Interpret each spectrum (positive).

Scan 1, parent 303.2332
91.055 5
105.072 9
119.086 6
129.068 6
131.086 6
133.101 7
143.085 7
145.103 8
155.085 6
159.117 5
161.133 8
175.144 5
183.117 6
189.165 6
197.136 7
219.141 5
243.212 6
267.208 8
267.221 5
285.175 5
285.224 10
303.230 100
Tentative composition C20H31O2+. RT 9.1 min.

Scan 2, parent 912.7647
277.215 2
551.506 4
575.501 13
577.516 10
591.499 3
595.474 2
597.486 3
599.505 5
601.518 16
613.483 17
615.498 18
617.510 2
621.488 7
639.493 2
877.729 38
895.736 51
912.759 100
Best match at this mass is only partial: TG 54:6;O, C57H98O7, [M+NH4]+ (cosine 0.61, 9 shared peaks). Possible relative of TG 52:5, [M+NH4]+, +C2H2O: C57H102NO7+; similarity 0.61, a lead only. No confident formula. Losses from the precursor: H2O + NH3 to 877.729. RT 9.2 min.

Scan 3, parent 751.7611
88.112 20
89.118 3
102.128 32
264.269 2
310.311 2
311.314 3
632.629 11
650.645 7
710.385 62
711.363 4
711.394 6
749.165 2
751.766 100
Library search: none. No confident formula. Small ions: 102.128 C6H16N+, 88.112 C5H14N+. RT 8.9 min.

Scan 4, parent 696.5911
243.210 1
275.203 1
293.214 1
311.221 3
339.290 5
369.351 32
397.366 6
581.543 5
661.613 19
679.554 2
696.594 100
C45H78NO4+; most likely C45H74O4 as [M+NH4]+. No structure assigned. Confidence 0.82. RT 9.3 min.
Peak formulas, by exact mass: 311.221 = C18H31O4+; 339.290 = C21H39O3+; 369.351 = C27H45+; 397.366 = C25H49O3+; 696.594 = precursor

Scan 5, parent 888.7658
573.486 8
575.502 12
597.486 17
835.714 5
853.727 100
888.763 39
C55H102NO7+; most likely C55H98O7 as [M+NH4]+. No structure assigned. Confidence 0.99. RT 9.0 min.
Peak formulas, by exact mass: 573.486 = C37H65O4+; 575.502 = C37H67O4+; 835.714 = C55H95O5+ (2 H2O + NH3 lost); 853.727 = C55H97O6+ (H2O + NH3 lost); 888.763 = precursor

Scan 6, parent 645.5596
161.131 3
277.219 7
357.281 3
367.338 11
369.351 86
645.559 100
Tentatively the lipid CE 18:4 (C45H72O2, [M+H]+). Confidence 0.60. RT 9.1 min.
Peak formulas, by exact mass: 367.338 = C27H43+; 369.351 = C27H45+; 645.559 = precursor

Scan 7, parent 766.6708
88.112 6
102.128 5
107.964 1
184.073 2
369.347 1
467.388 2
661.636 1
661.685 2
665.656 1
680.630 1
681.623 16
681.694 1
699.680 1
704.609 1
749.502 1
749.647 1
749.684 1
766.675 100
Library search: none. No confident formula. Small ions: 102.128 C6H16N+, 88.112 C5H14N+. RT 9.2 min.

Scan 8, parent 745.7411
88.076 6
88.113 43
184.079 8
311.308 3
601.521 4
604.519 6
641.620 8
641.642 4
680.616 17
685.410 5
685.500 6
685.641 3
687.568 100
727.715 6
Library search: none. No confident formula. Small ions: 88.113 C5H14N+, 88.076 C4H10NO+. RT 9.2 min.

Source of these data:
Sample: method: reversed-phase LC-MS QTOF positive mode; run type: pooled QC
Dataset: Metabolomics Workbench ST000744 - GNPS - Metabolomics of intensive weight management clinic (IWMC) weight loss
Keywords: Metabolomics Workbench, ST000744, MS analysis
Repository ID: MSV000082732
